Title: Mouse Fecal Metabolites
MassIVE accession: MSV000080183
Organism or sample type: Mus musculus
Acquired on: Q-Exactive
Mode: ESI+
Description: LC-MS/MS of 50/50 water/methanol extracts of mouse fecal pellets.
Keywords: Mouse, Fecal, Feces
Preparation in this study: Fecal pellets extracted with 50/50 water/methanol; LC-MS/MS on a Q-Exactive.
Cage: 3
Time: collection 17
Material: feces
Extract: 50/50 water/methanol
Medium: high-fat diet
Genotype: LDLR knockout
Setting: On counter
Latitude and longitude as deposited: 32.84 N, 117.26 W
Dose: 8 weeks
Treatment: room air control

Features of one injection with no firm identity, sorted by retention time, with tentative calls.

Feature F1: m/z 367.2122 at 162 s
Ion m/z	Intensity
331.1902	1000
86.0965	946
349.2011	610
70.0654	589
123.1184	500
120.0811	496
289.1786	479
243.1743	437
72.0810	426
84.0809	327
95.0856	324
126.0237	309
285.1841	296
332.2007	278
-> Formula candidates: C21H27N4O2+ (74% of fragment height). Precursor loses H2O to 349.2011, 2 H2O to 331.1902. Low-mass fragments fit 120.0811 C8H10N+, 95.0856 C7H11+, 86.0965 C5H12N+, 84.0809 C5H10N+, 72.0810 C4H10N+, 70.0654 C4H8N+.

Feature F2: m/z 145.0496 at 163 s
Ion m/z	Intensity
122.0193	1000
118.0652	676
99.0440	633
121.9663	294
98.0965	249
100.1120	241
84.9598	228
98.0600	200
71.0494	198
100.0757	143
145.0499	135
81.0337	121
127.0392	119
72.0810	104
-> Ion formula C6H9O4+; adduct and structure open. Some main peaks are unassigned, so the spectrum may be mixed.

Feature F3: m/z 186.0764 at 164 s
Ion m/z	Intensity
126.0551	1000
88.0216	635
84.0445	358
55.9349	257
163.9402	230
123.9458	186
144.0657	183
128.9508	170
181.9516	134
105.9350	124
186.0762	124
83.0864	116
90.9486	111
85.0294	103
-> Ion formula C8H12NO4+; adduct and structure open.

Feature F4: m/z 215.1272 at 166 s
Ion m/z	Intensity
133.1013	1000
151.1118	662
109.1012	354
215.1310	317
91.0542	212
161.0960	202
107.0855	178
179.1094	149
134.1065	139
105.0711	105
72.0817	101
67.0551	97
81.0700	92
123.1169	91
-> A weak lead: FA 11:2;O2, C11H18O4, [M+H]+.
Peaks: 161.0960 C11H13O+; 151.1118 C10H15O+; 133.1013 C10H13+; 123.1169 C9H15+; 109.1012 C8H13+; 107.0855 C8H11+; 105.0711 C8H9+; 91.0542 C7H7+; 81.0700 C6H9+; 67.0551 C5H7+

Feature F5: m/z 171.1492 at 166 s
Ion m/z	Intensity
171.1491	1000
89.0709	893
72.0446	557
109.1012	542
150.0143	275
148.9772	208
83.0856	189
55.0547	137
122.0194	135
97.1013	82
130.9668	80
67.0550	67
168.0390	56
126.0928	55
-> Tentatively 3-Cyclohexyl-1,1-dimethylurea, CN(C)C(=O)NC1CCCCC1 (C9H18N2O, [M+H]+).
Peaks: 171.1491 precursor; 109.1012 C8H13+; 97.1013 C7H13+; 89.0709 C3H9N2O+; 83.0856 C6H11+; 72.0446 C3H6NO+; 67.0550 C5H7+; 55.0547 C4H7+
Possible structures for C9H18N2O [M+H]+ (probability): 61% 3-Cyclohexyl-1,1-dimethylurea, CN(C)C(=O)NC1CCCCC1; 39% something else

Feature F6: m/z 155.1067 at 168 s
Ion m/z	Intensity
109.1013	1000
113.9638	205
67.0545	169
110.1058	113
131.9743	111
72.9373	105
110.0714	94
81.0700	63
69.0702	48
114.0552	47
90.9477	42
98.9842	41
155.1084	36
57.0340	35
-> Ion C9H15O2+, likely [M+H]+ of C9H14O2; structure open. This scan alone may not settle the call.
Peaks: 155.1084 precursor; 109.1013 C8H13+; 81.0700 C6H9+; 69.0702 C5H9+; 67.0545 C5H7+

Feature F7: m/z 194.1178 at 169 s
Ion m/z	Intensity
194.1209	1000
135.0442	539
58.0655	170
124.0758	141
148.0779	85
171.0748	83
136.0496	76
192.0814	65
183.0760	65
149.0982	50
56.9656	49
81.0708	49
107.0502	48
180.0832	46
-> Formula candidates: C11H16NO2+ (51% of fragment height). The first would be C11H15NO2 as [M+H]+. Assuming C11H16NO2+: assigned ions: 135.0442 C8H7O2+, 124.0758 C7H10NO+, 107.0502 C7H7O+, 81.0708 C6H9+, 58.0655 C3H8N+. Precursor loses C3H9N to 135.0442.

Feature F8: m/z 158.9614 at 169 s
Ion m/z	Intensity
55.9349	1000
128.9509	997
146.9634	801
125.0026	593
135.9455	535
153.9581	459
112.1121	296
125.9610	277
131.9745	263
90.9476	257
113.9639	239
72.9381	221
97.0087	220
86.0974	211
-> Likely inorganic or metal-containing ion.

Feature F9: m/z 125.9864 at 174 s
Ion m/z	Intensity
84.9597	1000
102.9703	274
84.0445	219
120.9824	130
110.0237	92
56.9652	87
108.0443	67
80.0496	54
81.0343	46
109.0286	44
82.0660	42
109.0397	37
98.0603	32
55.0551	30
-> Likely calcium adduct ion: CaC3H4NO2+.

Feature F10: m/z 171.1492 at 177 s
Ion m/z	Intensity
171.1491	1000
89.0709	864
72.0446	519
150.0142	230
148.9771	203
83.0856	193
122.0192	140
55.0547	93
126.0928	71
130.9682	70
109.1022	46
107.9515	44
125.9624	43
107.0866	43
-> Tentatively 3-Cyclohexyl-1,1-dimethylurea, CN(C)C(=O)NC1CCCCC1 (C9H18N2O, [M+H]+).
Peaks: 171.1491 precursor; 109.1022 C8H13+; 107.0866 C8H11+; 89.0709 C3H9N2O+; 83.0856 C6H11+; 72.0446 C3H6NO+; 55.0547 C4H7+
Possible structures for C9H18N2O [M+H]+ (probability): 62% 3-Cyclohexyl-1,1-dimethylurea, CN(C)C(=O)NC1CCCCC1; 38% something else

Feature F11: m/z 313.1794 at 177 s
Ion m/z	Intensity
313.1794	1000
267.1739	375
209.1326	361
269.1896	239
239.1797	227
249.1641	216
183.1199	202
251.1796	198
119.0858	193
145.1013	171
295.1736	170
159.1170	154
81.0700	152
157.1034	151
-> Precursor loses CO2 to 269.1896, CH2O2 to 267.1739, CH2O2 + H2O to 249.1641, C2H2O3 to 239.1797. Low-mass fragments fit 159.1170 C12H15+, 145.1013 C11H13+, 119.0858 C9H11+, 81.0700 C6H9+.

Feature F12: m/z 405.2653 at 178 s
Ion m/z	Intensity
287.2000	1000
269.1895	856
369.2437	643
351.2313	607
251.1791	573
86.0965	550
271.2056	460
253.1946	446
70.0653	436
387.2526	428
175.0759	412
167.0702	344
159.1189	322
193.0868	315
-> Precursor loses 2 H2O to 369.2437. Low-mass fragments fit 86.0965 C5H12N+, 70.0653 C4H8N+.

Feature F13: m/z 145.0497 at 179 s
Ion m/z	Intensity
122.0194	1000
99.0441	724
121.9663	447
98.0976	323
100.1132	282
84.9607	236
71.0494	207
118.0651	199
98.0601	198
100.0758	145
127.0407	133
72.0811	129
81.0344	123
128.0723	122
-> Ion formula C6H9O4+; adduct and structure open. Some main peaks are unassigned, so the spectrum may be mixed.

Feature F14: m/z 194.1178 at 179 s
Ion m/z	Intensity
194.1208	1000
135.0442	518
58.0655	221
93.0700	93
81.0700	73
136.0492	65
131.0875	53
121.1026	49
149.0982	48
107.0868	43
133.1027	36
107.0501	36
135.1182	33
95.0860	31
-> Formula candidates: C11H16NO2+ (61% of fragment height). The first would be C11H15NO2 as [M+H]+. Assuming C11H16NO2+: main product ions: 135.0442 C8H7O2+, 107.0501 C7H7O+, 95.0860 C7H11+, 93.0700 C7H9+, 81.0700 C6H9+, 58.0655 C3H8N+. Precursor loses C3H9N to 135.0442.

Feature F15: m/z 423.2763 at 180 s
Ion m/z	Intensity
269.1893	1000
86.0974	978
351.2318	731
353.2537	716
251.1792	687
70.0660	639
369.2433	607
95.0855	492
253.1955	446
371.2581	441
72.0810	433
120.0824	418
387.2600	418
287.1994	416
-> Precursor loses 3 H2O to 369.2433. Low-mass fragments fit 95.0855 C7H11+, 86.0974 C5H12N+, 72.0810 C4H10N+, 70.0660 C4H8N+.

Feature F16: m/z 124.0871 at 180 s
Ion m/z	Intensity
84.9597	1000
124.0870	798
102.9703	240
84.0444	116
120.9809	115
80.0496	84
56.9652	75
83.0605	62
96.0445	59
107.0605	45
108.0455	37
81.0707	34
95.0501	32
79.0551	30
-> Best ion formula, uncertain: C6H10N3+.

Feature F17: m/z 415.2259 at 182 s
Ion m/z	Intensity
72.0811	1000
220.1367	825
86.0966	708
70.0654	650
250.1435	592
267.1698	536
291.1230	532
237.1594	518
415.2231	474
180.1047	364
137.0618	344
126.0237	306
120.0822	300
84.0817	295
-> Low-mass fragments fit 86.0966 C5H12N+, 84.0817 C5H10N+, 72.0811 C4H10N+, 70.0654 C4H8N+.

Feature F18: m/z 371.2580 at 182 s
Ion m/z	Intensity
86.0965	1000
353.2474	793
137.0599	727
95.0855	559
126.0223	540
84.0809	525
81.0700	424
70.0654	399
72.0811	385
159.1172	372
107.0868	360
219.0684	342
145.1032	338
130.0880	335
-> Precursor loses H2O to 353.2474. Low-mass fragments fit 159.1172 C12H15+, 95.0855 C7H11+, 86.0965 C5H12N+, 84.0809 C5H10N+, 81.0700 C6H9+, 72.0811 C4H10N+, 70.0654 C4H8N+.

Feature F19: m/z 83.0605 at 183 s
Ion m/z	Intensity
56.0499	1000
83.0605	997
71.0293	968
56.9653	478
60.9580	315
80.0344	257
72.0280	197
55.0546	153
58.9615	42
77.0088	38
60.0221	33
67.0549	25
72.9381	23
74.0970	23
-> Ion formula C4H7N2+; adduct and structure open. This scan alone may not settle the call.

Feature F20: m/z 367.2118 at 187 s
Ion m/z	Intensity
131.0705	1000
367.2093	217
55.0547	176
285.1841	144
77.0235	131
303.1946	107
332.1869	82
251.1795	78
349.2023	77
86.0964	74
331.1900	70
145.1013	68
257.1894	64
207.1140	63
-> Best ion formula, uncertain: C20H31O6+.
Peaks: 367.2093 precursor; 349.2023 C20H29O5+; 331.1900 C20H27O4+; 303.1946 C19H27O3+; 285.1841 C19H25O2+; 257.1894 C18H25O+; 251.1795 C19H23+; 145.1013 C11H13+; 131.0705 C6H11O3+; 77.0235 C2H5O3+; 55.0547 C4H7+

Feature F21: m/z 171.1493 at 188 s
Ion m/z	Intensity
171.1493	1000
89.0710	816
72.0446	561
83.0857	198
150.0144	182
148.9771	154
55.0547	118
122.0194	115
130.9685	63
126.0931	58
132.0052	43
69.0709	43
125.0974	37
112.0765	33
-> Tentatively 3-Cyclohexyl-1,1-dimethylurea, CN(C)C(=O)NC1CCCCC1 (C9H18N2O, [M+H]+).
Peaks: 171.1493 precursor; 89.0710 C3H9N2O+; 83.0857 C6H11+; 72.0446 C3H6NO+; 69.0709 C5H9+; 55.0547 C4H7+
Possible structures for C9H18N2O [M+H]+ (probability): 62% 3-Cyclohexyl-1,1-dimethylurea, CN(C)C(=O)NC1CCCCC1; 38% something else

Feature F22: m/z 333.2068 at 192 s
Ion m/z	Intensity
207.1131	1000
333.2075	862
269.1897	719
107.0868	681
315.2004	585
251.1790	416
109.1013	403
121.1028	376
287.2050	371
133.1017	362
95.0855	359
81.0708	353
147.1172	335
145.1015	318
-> Ion C20H29O4+, likely [M+H]+ of C20H28O4; structure open.
Peaks: 333.2075 precursor; 269.1897 C19H25O+; 251.1790 C19H23+; 147.1172 C11H15+; 145.1015 C11H13+; 133.1017 C10H13+; 109.1013 C8H13+; 95.0855 C7H11+; 81.0708 C6H9+

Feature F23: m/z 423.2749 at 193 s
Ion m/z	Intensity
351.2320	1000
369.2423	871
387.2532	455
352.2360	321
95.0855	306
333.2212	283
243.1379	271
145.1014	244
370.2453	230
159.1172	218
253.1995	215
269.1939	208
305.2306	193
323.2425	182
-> Precursor loses 2 H2O to 387.2532, 3 H2O to 369.2423. Low-mass fragments fit 159.1172 C12H15+, 145.1014 C11H13+, 95.0855 C7H11+.

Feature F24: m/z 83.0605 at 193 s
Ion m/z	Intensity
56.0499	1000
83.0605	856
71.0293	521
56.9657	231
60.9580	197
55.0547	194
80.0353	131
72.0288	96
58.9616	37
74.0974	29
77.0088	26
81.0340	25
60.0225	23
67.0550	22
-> Ion formula C4H7N2+; adduct and structure open. This scan alone may not settle the call.

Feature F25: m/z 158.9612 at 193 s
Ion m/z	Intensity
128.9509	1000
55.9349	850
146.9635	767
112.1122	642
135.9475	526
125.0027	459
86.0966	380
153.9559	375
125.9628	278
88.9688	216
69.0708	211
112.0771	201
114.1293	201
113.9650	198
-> Likely iron adduct ion: FeC3H5NO3+.

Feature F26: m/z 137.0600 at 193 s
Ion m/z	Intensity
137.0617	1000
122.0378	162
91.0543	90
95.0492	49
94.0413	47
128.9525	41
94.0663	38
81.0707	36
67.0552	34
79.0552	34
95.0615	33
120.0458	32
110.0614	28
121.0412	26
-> Precursor loses C2H2O to 95.0492, CH2O2 to 91.0543. Low-mass fragments fit 95.0615 C5H7N2+, 91.0543 C7H7+, 81.0707 C6H9+, 79.0552 C6H7+, 67.0552 C5H7+.

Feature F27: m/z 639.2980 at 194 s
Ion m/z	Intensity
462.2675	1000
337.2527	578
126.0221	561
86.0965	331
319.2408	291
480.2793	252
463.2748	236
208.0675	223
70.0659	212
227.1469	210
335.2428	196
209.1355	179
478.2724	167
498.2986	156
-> Best ion formula, uncertain: C28H51N2O10S2+.
Peaks: 463.2748 C23H43O7S+; 227.1469 C13H23OS+; 209.1355 C13H21S+; 208.0675 C10H12N2OS+•; 126.0221 C2H8NO3S+; 86.0965 C5H12N+; 70.0659 C4H8N+
Possible structures for C28H50N2O10S2 [M+H]+ (probability): 10% CC(CCC(=O)NCCS(=O)(=O)O)C1CCC2C3C(O)CC4CC(OS(=O)(=O)OCCN)CCC4(C)C3CC(O)C12C (in silico); 90% something else

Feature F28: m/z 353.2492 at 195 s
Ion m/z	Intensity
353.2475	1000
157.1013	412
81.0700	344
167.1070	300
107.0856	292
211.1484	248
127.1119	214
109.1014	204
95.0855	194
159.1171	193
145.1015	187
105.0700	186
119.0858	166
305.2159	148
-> Low-mass fragments fit 159.1171 C12H15+, 157.1013 C12H13+, 145.1015 C11H13+, 119.0858 C9H11+, 109.1014 C8H13+, 107.0856 C8H11+, 105.0700 C8H9+, 95.0855 C7H11+, 81.0700 C6H9+.

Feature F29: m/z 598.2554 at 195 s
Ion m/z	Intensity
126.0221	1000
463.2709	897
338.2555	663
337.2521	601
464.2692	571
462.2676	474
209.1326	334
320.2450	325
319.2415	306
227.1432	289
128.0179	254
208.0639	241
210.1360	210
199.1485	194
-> Unassigned.
